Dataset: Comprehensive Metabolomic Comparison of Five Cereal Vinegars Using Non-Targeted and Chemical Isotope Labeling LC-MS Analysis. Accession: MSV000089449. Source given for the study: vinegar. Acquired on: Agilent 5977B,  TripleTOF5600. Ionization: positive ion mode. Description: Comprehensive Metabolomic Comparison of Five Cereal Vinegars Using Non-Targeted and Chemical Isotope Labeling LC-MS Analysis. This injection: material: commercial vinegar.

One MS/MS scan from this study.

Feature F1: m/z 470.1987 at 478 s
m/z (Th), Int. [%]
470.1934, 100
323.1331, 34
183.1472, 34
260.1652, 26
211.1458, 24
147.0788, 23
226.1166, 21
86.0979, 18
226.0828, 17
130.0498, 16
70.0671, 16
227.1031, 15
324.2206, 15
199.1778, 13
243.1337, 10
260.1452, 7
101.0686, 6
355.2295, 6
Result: By mass alone: 130.0498 C5H8NO3+.
